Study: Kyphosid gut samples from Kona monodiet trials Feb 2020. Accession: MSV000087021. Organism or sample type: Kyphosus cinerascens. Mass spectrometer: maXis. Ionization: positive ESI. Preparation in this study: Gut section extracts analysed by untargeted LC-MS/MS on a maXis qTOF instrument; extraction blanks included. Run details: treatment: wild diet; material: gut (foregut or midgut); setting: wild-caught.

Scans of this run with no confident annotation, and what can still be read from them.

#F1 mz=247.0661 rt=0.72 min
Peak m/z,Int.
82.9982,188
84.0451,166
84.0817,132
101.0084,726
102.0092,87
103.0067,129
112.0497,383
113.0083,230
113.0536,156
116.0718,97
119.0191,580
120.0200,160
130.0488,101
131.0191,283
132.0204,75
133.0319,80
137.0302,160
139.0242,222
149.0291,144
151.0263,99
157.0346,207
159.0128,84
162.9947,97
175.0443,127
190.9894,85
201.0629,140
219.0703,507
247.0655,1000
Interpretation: Losses from the precursor: CO to 219.0703, C6H10O4 to 101.0084.

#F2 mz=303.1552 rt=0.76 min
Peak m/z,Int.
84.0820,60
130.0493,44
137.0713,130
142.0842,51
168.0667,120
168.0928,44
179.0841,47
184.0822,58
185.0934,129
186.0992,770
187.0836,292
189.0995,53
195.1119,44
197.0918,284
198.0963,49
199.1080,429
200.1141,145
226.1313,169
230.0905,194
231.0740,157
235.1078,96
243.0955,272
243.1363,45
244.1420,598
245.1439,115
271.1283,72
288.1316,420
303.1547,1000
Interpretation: Tentatively COC1=C(NCC(C)O)CC(O)(CO)CC1=NCC(=O)O or a related isomer (C13H22N2O6, [M+H]+). Likely class: Carboxylic acids and derivatives.
Possible structures for C13H22N2O6 [M+H]+ (probability): Palythinol, COC1=C(NC(C)CO)CC(O)(CO)CC1=NCC(=O)O, p=30%; COC1=C(NCC(C)O)CC(O)(CO)CC1=NCC(=O)O, p=19%; CN=C1CC(O)(CO)CC(NC(C(=O)O)C(C)O)=C1OC, p=9%; something else, p=42%
Assigned peaks: m/z 130.0493 C5H8NO3+; m/z 137.0713 C7H9N2O+; m/z 184.0822 C5H14NO6+; m/z 195.1119 C10H15N2O2+; m/z 197.0918 C9H13N2O3+; m/z 199.1080 C9H15N2O3+; m/z 226.1313 C11H18N2O3+•; m/z 230.0905 C9H14N2O5+•; m/z 231.0740 C9H13NO6+•; m/z 235.1078 C12H15N2O3+; m/z 271.1283 C12H19N2O5+; m/z 288.1316 C12H20N2O6+•; m/z 303.1547 C13H23N2O6+ (precursor)

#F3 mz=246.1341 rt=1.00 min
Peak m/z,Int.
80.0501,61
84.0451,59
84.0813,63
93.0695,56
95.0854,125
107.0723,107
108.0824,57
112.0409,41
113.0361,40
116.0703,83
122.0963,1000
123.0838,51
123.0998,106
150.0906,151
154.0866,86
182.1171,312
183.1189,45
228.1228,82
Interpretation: C11H20NO5+; most likely C11H19NO5 as [M+H]+. No structure assigned. Likely class: Carboxylic acids and derivatives.
Assigned peaks: m/z 80.0501 C5H6N+; m/z 84.0451 C4H6NO+; m/z 84.0813 C5H10N+; m/z 93.0695 C7H9+; m/z 95.0854 C7H11+; m/z 107.0723 C7H9N+•; m/z 116.0703 C5H10NO2+; m/z 122.0963 C8H12N+; m/z 150.0906 C9H12NO+; m/z 154.0866 C8H12NO2+; m/z 182.1171 C10H16NO2+; m/z 228.1228 C11H18NO4+

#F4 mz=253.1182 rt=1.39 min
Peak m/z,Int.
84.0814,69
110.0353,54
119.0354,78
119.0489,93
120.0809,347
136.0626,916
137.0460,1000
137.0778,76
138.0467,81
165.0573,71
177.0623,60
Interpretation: Tentative composition C12H17N2O4+. The call may need more than this one scan.
Assigned peaks: m/z 84.0814 C5H10N+; m/z 119.0489 C8H7O+; m/z 120.0809 C8H10N+; m/z 136.0626 C7H8N2O+•

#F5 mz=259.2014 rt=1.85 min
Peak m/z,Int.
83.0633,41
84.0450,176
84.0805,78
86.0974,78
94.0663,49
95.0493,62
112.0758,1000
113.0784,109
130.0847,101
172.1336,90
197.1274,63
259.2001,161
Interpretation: Tentative composition C13H27N2O3+.
Assigned peaks: m/z 84.0450 C4H6NO+; m/z 84.0805 C5H10N+; m/z 86.0974 C5H12N+; m/z 95.0493 C6H7O+; m/z 112.0758 C6H10NO+; m/z 172.1336 C9H18NO2+; m/z 259.2001 C13H27N2O3+ (precursor)

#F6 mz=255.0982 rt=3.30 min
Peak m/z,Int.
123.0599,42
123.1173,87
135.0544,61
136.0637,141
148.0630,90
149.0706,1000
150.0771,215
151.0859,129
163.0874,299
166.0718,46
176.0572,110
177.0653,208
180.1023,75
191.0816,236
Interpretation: Candidate ion formulas, none certain: C11H15N2O5+ (score 0.22, explains 53%). Losses from the precursor: CH2O2 + H2O to 191.0816.

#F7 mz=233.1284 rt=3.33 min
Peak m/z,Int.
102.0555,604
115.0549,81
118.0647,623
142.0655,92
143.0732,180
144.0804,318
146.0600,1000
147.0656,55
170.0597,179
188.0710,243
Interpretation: [M+H]+ of C13H16N2O2; best candidate, uncertain: 2-(dimethylamino)-3-(1H-indol-3-yl)propanoic acid, CN(C)C(Cc1c[nH]c2ccccc12)C(=O)O.
Possible structures for C13H16N2O2 [M+H]+ (probability): 2-(dimethylamino)-3-(1H-indol-3-yl)propanoic acid, CN(C)C(Cc1c[nH]c2ccccc12)C(=O)O, p=64%; something else, p=36%
Assigned peaks: m/z 102.0555 C4H8NO2+; m/z 115.0549 C9H7+; m/z 118.0647 C8H8N+; m/z 142.0655 C10H8N+; m/z 143.0732 C10H9N+•; m/z 144.0804 C10H10N+; m/z 146.0600 C9H8NO+; m/z 170.0597 C11H8NO+; m/z 188.0710 C11H10NO2+

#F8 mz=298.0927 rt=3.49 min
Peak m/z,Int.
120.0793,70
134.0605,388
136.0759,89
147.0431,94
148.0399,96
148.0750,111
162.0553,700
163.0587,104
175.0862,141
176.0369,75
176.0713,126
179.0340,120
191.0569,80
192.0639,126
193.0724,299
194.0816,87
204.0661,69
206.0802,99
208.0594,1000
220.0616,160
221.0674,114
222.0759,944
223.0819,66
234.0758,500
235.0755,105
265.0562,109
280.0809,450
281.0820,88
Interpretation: C13H16NO7+; most likely C13H15NO7 as [M+H]+. No structure assigned.
Assigned peaks: m/z 134.0605 C8H8NO+; m/z 136.0759 C8H10NO+; m/z 147.0431 C9H7O2+; m/z 148.0399 C8H6NO2+; m/z 148.0750 C9H10NO+; m/z 162.0553 C9H8NO2+; m/z 176.0713 C10H10NO2+; m/z 179.0340 C9H7O4+; m/z 193.0724 C10H11NO3+•; m/z 194.0816 C10H12NO3+; m/z 204.0661 C11H10NO3+; m/z 221.0674 C11H11NO4+•; m/z 222.0759 C11H12NO4+; m/z 234.0758 C12H12NO4+; m/z 280.0809 C13H14NO6+

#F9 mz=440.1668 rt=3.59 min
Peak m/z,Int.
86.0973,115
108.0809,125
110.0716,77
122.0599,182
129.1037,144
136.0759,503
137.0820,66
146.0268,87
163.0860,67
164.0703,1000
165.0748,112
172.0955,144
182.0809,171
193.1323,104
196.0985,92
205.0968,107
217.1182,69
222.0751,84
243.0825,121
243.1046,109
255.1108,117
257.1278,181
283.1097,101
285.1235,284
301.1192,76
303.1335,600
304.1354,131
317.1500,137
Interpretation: Candidate ion formulas, none certain: C19H26N3O9+ (score 0.41, explains 80%). Small ions: 136.0759 C8H10NO+, 122.0599 C7H8NO+, 110.0716 C5H8N3+, 108.0809 C7H10N+.

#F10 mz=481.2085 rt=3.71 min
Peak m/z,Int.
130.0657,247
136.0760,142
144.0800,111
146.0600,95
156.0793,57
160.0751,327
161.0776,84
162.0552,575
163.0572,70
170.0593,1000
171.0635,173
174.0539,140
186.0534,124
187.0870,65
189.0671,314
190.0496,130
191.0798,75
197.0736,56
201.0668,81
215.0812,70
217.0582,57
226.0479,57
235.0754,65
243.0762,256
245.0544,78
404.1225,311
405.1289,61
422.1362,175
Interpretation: Losses from the precursor: C3H9N to 422.1362. Small ions: 136.0760 C8H10NO+, 130.0657 C9H8N+.

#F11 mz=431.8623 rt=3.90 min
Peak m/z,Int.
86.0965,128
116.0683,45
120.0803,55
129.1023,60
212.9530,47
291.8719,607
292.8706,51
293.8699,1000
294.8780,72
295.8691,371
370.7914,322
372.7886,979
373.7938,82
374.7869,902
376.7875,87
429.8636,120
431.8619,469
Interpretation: Reads as inorganic or metal-containing ion.

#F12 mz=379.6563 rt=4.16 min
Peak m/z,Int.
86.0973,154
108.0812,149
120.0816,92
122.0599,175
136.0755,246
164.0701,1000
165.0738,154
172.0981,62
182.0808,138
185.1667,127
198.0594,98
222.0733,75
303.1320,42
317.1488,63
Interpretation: Small ions: 136.0755 C8H10NO+, 122.0599 C7H8NO+, 108.0812 C7H10N+.

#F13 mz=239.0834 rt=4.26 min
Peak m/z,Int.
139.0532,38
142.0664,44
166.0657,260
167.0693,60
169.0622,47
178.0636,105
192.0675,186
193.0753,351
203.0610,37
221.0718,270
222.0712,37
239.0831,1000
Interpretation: Losses from the precursor: H2O to 221.0718. Small ions: 166.0657 C12H8N+.

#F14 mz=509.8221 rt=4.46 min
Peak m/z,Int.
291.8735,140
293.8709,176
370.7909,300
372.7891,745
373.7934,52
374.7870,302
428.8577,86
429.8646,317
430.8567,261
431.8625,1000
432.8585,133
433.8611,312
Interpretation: Reads as inorganic or metal-containing ion.

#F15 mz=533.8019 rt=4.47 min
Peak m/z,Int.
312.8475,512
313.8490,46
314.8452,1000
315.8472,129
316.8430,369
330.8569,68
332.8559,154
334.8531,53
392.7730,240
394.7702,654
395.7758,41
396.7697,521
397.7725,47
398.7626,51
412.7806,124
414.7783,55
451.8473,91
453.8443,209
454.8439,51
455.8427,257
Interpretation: Reads as inorganic or metal-containing ion.

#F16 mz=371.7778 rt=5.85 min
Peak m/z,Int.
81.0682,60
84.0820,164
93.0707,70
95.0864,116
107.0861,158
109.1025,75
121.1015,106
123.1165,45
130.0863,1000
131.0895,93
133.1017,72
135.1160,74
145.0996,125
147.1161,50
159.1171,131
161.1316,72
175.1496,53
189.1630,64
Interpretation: Small ions: 159.1171 C12H15+, 133.1017 C10H13+, 130.0863 C6H12NO2+, 121.1015 C9H13+, 107.0861 C8H11+.

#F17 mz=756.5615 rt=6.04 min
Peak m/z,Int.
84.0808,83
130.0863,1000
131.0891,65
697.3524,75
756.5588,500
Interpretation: Small ions: 130.0863 C6H12NO2+, 84.0808 C5H10N+.

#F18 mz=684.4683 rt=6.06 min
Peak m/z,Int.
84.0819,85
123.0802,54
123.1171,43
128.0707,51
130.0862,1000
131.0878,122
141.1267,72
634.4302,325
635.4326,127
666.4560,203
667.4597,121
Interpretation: Losses from the precursor: H2O to 666.4560. Small ions: 130.0862 C6H12NO2+, 128.0707 C6H10NO2+, 123.0802 C8H11O+.

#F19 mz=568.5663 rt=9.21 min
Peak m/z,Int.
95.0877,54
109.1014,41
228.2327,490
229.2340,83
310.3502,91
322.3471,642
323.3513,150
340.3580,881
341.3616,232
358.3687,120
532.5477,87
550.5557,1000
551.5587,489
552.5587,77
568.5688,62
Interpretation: A weak lead: Cer 36:0;O2, C36H73NO3, [M+H]+.
Assigned peaks: m/z 109.1014 C8H13+; m/z 228.2327 C14H30NO+; m/z 322.3471 C22H44N+; m/z 340.3580 C22H46NO+; m/z 358.3687 C22H48NO2+; m/z 550.5557 C36H72NO2+; m/z 568.5688 C36H74NO3+ (precursor)
